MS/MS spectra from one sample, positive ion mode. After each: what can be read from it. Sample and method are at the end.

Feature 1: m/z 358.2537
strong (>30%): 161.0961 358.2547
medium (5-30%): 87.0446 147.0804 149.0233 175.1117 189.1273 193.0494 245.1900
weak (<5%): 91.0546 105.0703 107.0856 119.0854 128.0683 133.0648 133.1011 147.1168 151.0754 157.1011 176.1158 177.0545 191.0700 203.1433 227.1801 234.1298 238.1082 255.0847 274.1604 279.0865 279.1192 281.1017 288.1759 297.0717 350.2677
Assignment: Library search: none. No confident formula. Fragments with one fitting formula: 147.1168 C11H15+, 133.1011 C10H13+, 119.0854 C9H11+, 105.0703 C8H9+, 87.0446 C4H7O2+. Retention 297 s.

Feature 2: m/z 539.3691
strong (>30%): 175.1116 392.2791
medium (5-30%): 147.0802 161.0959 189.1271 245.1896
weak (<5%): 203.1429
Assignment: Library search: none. Ranked ion formulas (unconfirmed): C29H51N2O7+, score 0.66. Under C29H51N2O7+: main product ions: 392.2791 C23H38NO4+, 245.1896 C17H25O+, 203.1429 C14H19O+, 189.1271 C13H17O+, 175.1116 C12H15O+, 161.0959 C11H13O+, 147.0802 C10H11O+. Retention 298 s.

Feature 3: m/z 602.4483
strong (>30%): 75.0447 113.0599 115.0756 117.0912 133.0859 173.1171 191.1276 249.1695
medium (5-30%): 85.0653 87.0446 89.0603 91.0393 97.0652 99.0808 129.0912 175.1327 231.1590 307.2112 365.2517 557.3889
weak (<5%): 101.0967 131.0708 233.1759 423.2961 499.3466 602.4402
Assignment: Ion formula probably C29H64NO11+. Retention 300 s.
Peak formulas, by exact mass: 557.3889 C27H57O11+ (C2H7N lost); 307.2112 C15H31O6+; 249.1695 C12H25O5+; 231.1590 C12H23O4+; 191.1276 C9H19O4+; 175.1327 C9H19O3+; 173.1171 C9H17O3+; 133.0859 C6H13O3+; 129.0912 C7H13O2+; 117.0912 C6H13O2+; 115.0756 C6H11O2+; 113.0599 C6H9O2+; 101.0967 C6H13O+; 99.0808 C6H11O+; 97.0652 C6H9O+; 91.0393 C3H7O3+; 89.0603 C4H9O2+; 87.0446 C4H7O2+; 85.0653 C5H9O+; 75.0447 C3H7O2+

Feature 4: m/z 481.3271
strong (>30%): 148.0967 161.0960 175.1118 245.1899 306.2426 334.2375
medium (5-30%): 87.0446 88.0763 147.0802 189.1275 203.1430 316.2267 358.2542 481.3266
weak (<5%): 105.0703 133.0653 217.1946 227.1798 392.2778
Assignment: Tentatively 7-oxo-glycodeoxycholate, CC(CCC(=O)NCC(=O)O)C1CCC2C3C(=O)CC4CC(O)CCC4(C)C3CC(O)C12C (C26H41NO6, [M+NH4]+). Class: Steroids and steroid derivatives. This scan alone may not settle the call. Retention 301 s.
Possible structures for C26H41NO6 [M+NH4]+ (probability): 7-oxo-glycodeoxycholate, CC(CCC(=O)NCC(=O)O)C1CCC2C3C(=O)CC4CC(O)CCC4(C)C3CC(O)C12C, p=50%; none of these, p=50%
Peak formulas, by exact mass: 481.3266 precursor; 334.2375 C20H32NO3+; 316.2267 C20H30NO2+; 306.2426 C19H32NO2+; 245.1899 C17H25O+; 203.1430 C14H19O+; 189.1275 C13H17O+; 175.1118 C12H15O+; 161.0960 C11H13O+; 148.0967 C6H14NO3+; 147.0802 C10H11O+; 105.0703 C8H9+; 88.0763 C4H10NO+; 87.0446 C4H7O2+

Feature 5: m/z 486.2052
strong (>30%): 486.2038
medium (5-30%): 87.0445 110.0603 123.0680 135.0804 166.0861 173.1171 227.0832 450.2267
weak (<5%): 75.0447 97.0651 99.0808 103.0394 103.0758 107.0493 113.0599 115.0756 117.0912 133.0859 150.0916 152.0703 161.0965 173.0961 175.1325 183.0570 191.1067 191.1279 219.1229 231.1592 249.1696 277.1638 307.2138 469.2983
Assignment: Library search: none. Ranked ion formulas (unconfirmed): C25H32N3O5S+, score 0.34. Fragments with one fitting formula: 135.0804 C9H11O+, 133.0859 C6H13O3+, 117.0912 C6H13O2+, 115.0756 C6H11O2+, 113.0599 C6H9O2+, 110.0603 C6H8NO+, 107.0493 C7H7O+, 103.0394 C4H7O3+, 99.0808 C6H11O+, 97.0651 C6H9O+, 87.0445 C4H7O2+, 75.0447 C3H7O2+. Retention 303 s.

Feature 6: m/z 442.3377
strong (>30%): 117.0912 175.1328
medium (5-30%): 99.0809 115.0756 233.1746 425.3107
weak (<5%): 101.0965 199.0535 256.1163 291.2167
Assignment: Likely PPG (7), CC(O)COC(C)COC(C)COC(C)COC(C)COC(C)COC(C)CO (C21H44O8, [M+NH4]+). Class: Organooxygen compounds. Retention 306 s.
Possible structures for C21H44O8 [M+NH4]+ (probability): PPG (7), CC(O)COC(C)COC(C)COC(C)COC(C)COC(C)COC(C)CO, p=76%; CC(O)COCC(C)OCC(C)OCC(C)OCC(C)OCC(C)OCC(C)O, p=4%; none of these, p=20%
Peak formulas, by exact mass: 425.3107 C21H45O8+ (NH3 lost); 233.1746 C12H25O4+; 175.1328 C9H19O3+; 117.0912 C6H13O2+; 115.0756 C6H11O2+; 101.0965 C6H13O+; 99.0809 C6H11O+

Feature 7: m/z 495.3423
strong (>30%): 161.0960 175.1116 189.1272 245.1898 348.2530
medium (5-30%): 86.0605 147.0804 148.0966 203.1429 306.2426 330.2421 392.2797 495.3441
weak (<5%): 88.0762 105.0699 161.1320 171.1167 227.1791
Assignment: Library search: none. Ranked ion formulas (unconfirmed): C27H47N2O6+, score 0.74. Under C27H47N2O6+: fragment formulas: 392.2797 C23H38NO4+, 348.2530 C21H34NO3+, 330.2421 C21H32NO2+, 306.2426 C19H32NO2+, 245.1898 C17H25O+, 227.1791 C17H23+, 203.1429 C14H19O+, 189.1272 C13H17O+, 175.1116 C12H15O+, 161.0960 C11H13O+, 148.0966 C6H14NO3+, 147.0804 C10H11O+, 86.0605 C4H8NO+. Retention 307 s.

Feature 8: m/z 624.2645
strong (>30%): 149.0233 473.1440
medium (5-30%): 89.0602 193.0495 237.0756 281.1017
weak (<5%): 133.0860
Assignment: Likely formula C30H38O13 ([M+NH4]+, ion C30H42NO13+). Retention 309 s.
Peak formulas, by exact mass: 281.1017 C14H17O6+; 237.0756 C12H13O5+; 193.0495 C10H9O4+; 149.0233 C8H5O3+; 89.0602 C4H9O2+

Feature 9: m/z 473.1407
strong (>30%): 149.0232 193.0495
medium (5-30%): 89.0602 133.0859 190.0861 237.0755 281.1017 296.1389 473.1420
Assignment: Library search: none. Ranked ion formulas (unconfirmed): C19H25N2O12+, score 0.53; C20H29N2O7S2+, score 0.08. Top candidate: [M+H]+ of C19H24N2O12. Under C19H25N2O12+: fragment formulas: 281.1017 C14H17O6+, 237.0755 C12H13O5+, 193.0495 C10H9O4+, 190.0861 C11H12NO2+, 149.0232 C8H5O3+, 133.0859 C6H13O3+, 89.0602 C4H9O2+. Retention 311 s.

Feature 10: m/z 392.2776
strong (>30%): 161.0960 175.1116 392.2804
medium (5-30%): 87.0445 105.0702 119.0857 133.1017 147.0803 149.0234 189.1272 203.1426 245.1897
weak (<5%): 81.0343 91.0550 93.0705 95.0864 107.0860 109.1016 120.0451 121.0651 121.1018 130.0867 133.0653 135.0808 145.1019 146.0813 147.1171 151.0759 159.1177 160.1815 161.1328 163.1119 165.0914 171.1169 227.1800 332.2592
Assignment: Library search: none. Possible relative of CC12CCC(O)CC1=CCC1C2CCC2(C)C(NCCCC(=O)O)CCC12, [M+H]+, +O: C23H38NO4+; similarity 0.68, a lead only. No confident formula. Fragments with one fitting formula: 163.1119 C11H15O+, 161.1328 C12H17+, 151.0759 C9H11O2+, 146.0813 C6H12NO3+, 133.1017 C10H13+, 119.0857 C9H11+, 105.0702 C8H9+, 91.0550 C7H7+, 87.0445 C4H7O2+. Retention 312 s.

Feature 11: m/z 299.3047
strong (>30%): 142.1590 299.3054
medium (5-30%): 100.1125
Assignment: Tentatively N,N-dibutyl-2-(dibutylamino)acetamide, CCCCN(CCCC)CC(=O)N(CCCC)CCCC (C18H38N2O, [M+H]+). Class: Carboxylic acids and derivatives. Retention 313 s.
Possible structures for C18H38N2O [M+H]+ (probability): N,N-dibutyl-2-(dibutylamino)acetamide, CCCCN(CCCC)CC(=O)N(CCCC)CCCC, p=54%; none of these, p=46%
Peak formulas, by exact mass: 299.3054 precursor; 142.1590 C9H20N+; 100.1125 C6H14N+

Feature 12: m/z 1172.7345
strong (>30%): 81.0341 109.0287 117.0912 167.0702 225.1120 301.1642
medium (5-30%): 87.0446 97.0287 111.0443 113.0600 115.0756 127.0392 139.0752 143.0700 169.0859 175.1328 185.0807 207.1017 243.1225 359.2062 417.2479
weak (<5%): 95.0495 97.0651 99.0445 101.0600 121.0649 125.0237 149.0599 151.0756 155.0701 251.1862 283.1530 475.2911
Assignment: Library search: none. No confident formula. Fragments with one fitting formula: 127.0392 C6H7O3+, 117.0912 C6H13O2+, 115.0756 C6H11O2+, 113.0600 C6H9O2+, 111.0443 C6H7O2+, 109.0287 C6H5O2+, 97.0287 C5H5O2+, 87.0446 C4H7O2+, 81.0341 C5H5O+. Retention 315 s.

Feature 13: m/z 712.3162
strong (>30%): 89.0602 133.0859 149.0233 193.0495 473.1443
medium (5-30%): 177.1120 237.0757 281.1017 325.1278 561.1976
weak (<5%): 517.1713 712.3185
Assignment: Likely formula C34H46O15 ([M+NH4]+, ion C34H50NO15+). Retention 315 s.
Peak formulas, by exact mass: 712.3185 precursor; 325.1278 C16H21O7+; 281.1017 C14H17O6+; 237.0757 C12H13O5+; 193.0495 C10H9O4+; 177.1120 C8H17O4+; 149.0233 C8H5O3+; 133.0859 C6H13O3+; 89.0602 C4H9O2+

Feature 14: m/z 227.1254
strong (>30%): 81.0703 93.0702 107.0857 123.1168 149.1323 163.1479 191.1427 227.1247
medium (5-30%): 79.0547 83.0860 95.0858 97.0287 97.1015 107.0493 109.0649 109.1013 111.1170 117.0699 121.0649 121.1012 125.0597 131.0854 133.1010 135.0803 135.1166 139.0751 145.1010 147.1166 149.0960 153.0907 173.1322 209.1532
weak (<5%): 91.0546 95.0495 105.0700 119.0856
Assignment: Ion formula probably C10H20NaO4+. The call may need more than this one scan. Retention 317 s.
Peak formulas, by exact mass: 227.1247 precursor; 153.0907 C9H13O2+ (CH7NaO2 lost); 149.0960 C10H13O+ (H7NaO3 lost); 139.0751 C8H11O2+ (C2H9NaO2 lost); 135.1166 C10H15+ (H5NaO4 lost); 135.0803 C9H11O+ (CH9NaO3 lost); 133.1010 C10H13+ (H7NaO4 lost); 131.0854 C10H11+ (H9NaO4 lost); 125.0597 C7H9O2+; 123.1168 C9H15+; 121.1012 C9H13+; 121.0649 C8H9O+; 119.0856 C9H11+; 117.0699 C9H9+; 111.1170 C8H15+; 109.1013 C8H13+; 109.0649 C7H9O+; 107.0857 C8H11+; 107.0493 C7H7O+; 105.0700 C8H9+; 97.1015 C7H13+; 97.0287 C5H5O2+; 95.0858 C7H11+; 95.0495 C6H7O+; 93.0702 C7H9+; 91.0546 C7H7+; 83.0860 C6H11+; 81.0703 C6H9+; 79.0547 C6H7+

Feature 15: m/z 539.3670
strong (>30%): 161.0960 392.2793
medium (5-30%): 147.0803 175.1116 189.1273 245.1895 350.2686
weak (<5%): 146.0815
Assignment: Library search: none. Ranked ion formulas (unconfirmed): C29H51N2O7+, score 0.14. Retention 319 s.

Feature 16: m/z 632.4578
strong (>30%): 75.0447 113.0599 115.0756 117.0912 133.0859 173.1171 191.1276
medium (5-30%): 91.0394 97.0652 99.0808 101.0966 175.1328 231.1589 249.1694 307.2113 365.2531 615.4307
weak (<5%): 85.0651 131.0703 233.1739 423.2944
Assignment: Tentatively CC(O)COC(C)COC(C)COC(COCC(C)OCC(C)OC(C)CO)COCC(C)OCC(C)OC(C)CO or a related isomer (C30H62O12, [M+NH4]+). Retention 320 s.
Peak formulas, by exact mass: 615.4307 C30H63O12+ (NH3 lost); 307.2113 C15H31O6+; 249.1694 C12H25O5+; 231.1589 C12H23O4+; 191.1276 C9H19O4+; 175.1328 C9H19O3+; 173.1171 C9H17O3+; 133.0859 C6H13O3+; 117.0912 C6H13O2+; 115.0756 C6H11O2+; 113.0599 C6H9O2+; 101.0966 C6H13O+; 99.0808 C6H11O+; 97.0652 C6H9O+; 91.0394 C3H7O3+; 75.0447 C3H7O2+

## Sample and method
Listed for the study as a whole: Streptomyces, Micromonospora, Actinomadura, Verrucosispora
Instrument: Q Exactive
Medium: medium A1
Time: 7 days
Method: Q Exactive, C18, positive mode
Strain: PTE-006
Extract: ethyl acetate
Material: bacterial culture crude extract
Data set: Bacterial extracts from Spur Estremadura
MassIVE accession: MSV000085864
